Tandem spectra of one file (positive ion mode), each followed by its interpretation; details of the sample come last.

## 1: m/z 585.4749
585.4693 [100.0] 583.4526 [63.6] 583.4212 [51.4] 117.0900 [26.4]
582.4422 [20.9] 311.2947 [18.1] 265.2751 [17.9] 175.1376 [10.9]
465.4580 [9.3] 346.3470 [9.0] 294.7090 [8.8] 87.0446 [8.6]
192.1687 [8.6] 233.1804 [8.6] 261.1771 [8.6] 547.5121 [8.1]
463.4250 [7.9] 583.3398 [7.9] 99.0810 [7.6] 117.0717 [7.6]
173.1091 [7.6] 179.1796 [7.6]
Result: Small ions: 99.0810 C6H11O+, 87.0446 C4H7O2+. Retention 534 s.

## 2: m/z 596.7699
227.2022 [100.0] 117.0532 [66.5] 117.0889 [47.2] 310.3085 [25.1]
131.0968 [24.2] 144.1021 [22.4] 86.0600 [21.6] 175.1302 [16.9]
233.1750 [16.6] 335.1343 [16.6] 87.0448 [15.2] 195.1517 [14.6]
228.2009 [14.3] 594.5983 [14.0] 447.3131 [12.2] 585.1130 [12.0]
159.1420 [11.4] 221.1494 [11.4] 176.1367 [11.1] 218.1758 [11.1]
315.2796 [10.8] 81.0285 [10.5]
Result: Small ions: 144.1021 C7H14NO2+, 87.0448 C4H7O2+, 86.0600 C4H8NO+. Retention 532 s.

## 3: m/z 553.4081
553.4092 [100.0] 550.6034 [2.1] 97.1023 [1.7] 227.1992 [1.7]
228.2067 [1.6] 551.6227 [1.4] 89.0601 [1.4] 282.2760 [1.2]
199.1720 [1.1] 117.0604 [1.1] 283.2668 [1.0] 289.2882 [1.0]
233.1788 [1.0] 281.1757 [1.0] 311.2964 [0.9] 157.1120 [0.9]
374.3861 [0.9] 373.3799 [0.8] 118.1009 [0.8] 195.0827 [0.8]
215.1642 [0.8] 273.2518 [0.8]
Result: Best ion formula, uncertain: C30H58NaO7+. Another ion of the same compound would help confirm this. Retention 527 s.

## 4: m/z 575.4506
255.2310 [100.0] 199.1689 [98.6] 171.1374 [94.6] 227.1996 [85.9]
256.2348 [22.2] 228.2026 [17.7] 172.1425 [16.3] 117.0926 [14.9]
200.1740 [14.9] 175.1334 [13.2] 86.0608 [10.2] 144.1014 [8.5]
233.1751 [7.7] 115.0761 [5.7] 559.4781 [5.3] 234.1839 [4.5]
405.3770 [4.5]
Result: Best ion formula, uncertain: C32H63O8+. (p = 0.64). Retention 526 s.
Chance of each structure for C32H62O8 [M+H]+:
  CCCCCCCCCCCCCC(=O)OCCOCCOCCOCCOCCOC(=O)CCCCCCC (in silico), p=16%
  none of these, p=84%
Assigned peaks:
  m/z 255.2310 C16H31O2+
  m/z 233.1751 C12H25O4+
  m/z 227.1996 C14H27O2+
  m/z 199.1689 C12H23O2+
  m/z 175.1334 C9H19O3+
  m/z 171.1374 C10H19O2+
  m/z 115.0761 C6H11O2+

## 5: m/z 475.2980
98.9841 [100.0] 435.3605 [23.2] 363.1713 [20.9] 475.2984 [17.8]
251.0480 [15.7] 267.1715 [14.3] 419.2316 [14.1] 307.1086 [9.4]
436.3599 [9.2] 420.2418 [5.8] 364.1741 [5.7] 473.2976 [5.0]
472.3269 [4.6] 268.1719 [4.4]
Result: Best ion formula, uncertain: C28H44O4P+. A better scan would help confirm this. (p = 0.88). Retention 542 s.
Chance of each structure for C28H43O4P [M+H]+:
  CC(C)(C)CC(C)(C)c1ccc(OP(=O)(O)Oc2ccc(C(C)(C)CC(C)(C)C)cc2)cc1, p=12%
  bis(2,4-ditert-butylphenyl) hydrogen phosphate, CC(C)(C)c1ccc(OP(=O)(O)Oc2ccc(C(C)(C)C)cc2C(C)(C)C)c(C(C)(C)C)c1, p=4%
  none of these, p=84%
Assigned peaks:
  m/z 475.2984 C28H44O4P+ (precursor)
  m/z 419.2316 C24H36O4P+ loss of C4H8
  m/z 363.1713 C20H28O4P+
  m/z 307.1086 C16H20O4P+
  m/z 267.1715 C12H28O4P+
  m/z 98.9841 H4O4P+

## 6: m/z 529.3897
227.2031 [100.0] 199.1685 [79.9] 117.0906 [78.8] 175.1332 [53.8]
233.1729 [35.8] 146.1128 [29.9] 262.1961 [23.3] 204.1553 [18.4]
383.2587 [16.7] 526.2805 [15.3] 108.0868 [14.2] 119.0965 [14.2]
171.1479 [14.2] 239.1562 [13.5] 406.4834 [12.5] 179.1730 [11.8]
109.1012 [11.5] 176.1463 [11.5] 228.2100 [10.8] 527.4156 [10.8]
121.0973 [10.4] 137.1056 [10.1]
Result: Best ion formula, uncertain: C33H53O5+. A better scan would help confirm this. Retention 526 s.

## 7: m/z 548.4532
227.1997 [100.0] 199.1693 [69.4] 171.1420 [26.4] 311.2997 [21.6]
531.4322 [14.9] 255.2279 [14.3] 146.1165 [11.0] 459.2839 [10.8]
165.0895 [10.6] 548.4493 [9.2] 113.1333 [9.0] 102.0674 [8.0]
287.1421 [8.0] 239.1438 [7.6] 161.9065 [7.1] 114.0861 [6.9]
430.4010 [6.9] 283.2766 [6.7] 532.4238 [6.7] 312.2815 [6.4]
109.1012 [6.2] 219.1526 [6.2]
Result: Best ion formula, uncertain: C30H62NO7+. (p = 0.74). Retention 528 s.
Assigned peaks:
  m/z 548.4493 C30H62NO7+ (precursor)
  m/z 239.1438 C17H19O+
  m/z 227.1997 C14H27O2+
  m/z 199.1693 C12H23O2+
  m/z 146.1165 C7H16NO2+
  m/z 109.1012 C8H13+

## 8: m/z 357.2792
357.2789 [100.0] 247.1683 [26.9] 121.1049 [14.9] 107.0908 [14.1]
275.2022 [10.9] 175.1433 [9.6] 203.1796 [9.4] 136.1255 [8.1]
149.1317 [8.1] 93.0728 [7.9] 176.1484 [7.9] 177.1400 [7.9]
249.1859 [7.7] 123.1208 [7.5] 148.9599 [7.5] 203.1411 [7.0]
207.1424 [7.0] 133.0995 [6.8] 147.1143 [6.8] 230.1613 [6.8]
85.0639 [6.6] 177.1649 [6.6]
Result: Best ion formula, uncertain: C24H37O2+. Retention 536 s.

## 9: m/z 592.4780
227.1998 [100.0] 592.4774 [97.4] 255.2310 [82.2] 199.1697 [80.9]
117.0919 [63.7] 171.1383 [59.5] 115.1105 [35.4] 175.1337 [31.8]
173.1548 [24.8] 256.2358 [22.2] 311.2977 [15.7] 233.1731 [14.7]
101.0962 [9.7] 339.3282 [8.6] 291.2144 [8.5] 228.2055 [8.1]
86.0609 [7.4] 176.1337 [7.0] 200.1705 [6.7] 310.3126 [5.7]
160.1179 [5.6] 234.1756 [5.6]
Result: Best ion formula, uncertain: C32H66NO8+. Another ion of the same compound would help confirm this. (p = 0.89). Retention 525 s.
Assigned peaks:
  m/z 592.4774 C32H66NO8+ (precursor)
  m/z 291.2144 C15H31O5+
  m/z 255.2310 C16H31O2+
  m/z 233.1731 C12H25O4+
  m/z 227.1998 C14H27O2+
  m/z 199.1697 C12H23O2+
  m/z 171.1383 C10H19O2+
  m/z 115.1105 C7H15O+
  m/z 101.0962 C6H13O+

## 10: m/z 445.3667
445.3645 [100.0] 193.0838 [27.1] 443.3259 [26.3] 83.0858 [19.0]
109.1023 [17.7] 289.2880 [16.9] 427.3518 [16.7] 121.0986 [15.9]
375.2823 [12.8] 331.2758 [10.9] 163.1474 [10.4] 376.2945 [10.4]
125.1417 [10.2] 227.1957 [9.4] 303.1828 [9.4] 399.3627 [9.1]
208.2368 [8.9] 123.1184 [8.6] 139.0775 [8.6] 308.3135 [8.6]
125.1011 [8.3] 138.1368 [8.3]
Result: Best ion formula, uncertain: C29H49O3+. Retention 541 s.

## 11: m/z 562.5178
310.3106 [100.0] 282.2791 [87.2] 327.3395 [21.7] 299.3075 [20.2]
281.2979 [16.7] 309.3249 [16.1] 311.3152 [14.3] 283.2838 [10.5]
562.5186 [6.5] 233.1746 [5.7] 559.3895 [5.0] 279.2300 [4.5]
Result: Likely formula C36H67NO3 ([M+H]+, ion C36H68NO3+). A better scan would help confirm this. (p = 0.76). Retention 540 s.
Chance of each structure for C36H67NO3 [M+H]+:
  2-(hexadecanoylamino)ethyl (9Z,12Z)-octadeca-9,12-dienoate, CCCCCC=CCC=CCCCCCCCC(=O)OCCNC(=O)CCCCCCCCCCCCCCC, p=17%
  none of these, p=83%
Assigned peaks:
  m/z 562.5186 C36H68NO3+ (precursor)
  m/z 310.3106 C20H40NO+
  m/z 282.2791 C18H36NO+
  m/z 279.2300 C18H31O2+

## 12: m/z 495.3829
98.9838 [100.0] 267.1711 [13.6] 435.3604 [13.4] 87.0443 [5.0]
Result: Best ion formula, uncertain: C26H56O6P+. A better scan would help confirm this. (p = 0.66). Retention 541 s.
Assigned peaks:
  m/z 435.3604 C24H52O4P+ loss of C2H4O2
  m/z 267.1711 C12H28O4P+
  m/z 98.9838 H4O4P+
  m/z 87.0443 C4H7O2+

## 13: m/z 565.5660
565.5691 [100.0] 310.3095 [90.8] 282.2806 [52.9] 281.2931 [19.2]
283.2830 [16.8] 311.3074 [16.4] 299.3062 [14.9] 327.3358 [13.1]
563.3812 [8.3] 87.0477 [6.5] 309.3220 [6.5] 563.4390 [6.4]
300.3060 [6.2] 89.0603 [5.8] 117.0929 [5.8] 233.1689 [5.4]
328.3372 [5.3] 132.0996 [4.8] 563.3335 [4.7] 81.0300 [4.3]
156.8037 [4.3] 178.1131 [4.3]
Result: Likely formula C36H72N2O2 ([M+H]+, ion C36H73N2O2+). (p = 0.82). Retention 532 s.
Chance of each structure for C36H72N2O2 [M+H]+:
  N-[2-(hexadecanoylamino)ethyl]octadecanamide, CCCCCCCCCCCCCCCCCC(=O)NCCNC(=O)CCCCCCCCCCCCCCC, p=37%
  N-[4-(hexadecanoylamino)butyl]hexadecanamide, CCCCCCCCCCCCCCCC(=O)NCCCCNC(=O)CCCCCCCCCCCCCCC, p=20%
  none of these, p=43%
Assigned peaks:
  m/z 565.5691 C36H73N2O2+ (precursor)
  m/z 327.3358 C20H43N2O+
  m/z 310.3095 C20H40NO+
  m/z 299.3062 C18H39N2O+
  m/z 281.2931 C18H37N2+

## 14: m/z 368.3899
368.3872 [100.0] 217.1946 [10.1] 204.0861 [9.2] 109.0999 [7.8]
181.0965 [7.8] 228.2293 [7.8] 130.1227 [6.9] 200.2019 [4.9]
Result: Best ion formula, uncertain: C24H50NO+. A better scan would help confirm this. Retention 532 s.

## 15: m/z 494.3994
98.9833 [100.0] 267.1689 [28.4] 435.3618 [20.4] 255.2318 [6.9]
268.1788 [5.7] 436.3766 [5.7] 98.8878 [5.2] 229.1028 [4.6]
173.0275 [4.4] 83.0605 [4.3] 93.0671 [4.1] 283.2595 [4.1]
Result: Best ion formula, uncertain: C26H57NO5P+. A better scan would help confirm this. (p = 0.74). Retention 538 s.
Assigned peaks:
  m/z 255.2318 C16H31O2+
  m/z 98.9833 H4O4P+

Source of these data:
Organism: Homo sapiens
Instrument: maXis
Preparation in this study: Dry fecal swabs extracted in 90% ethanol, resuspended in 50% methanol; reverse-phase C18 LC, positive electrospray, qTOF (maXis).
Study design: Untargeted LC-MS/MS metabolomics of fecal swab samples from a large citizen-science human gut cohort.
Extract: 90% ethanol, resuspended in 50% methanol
Material: feces
Study: AmericanGut3K dataset
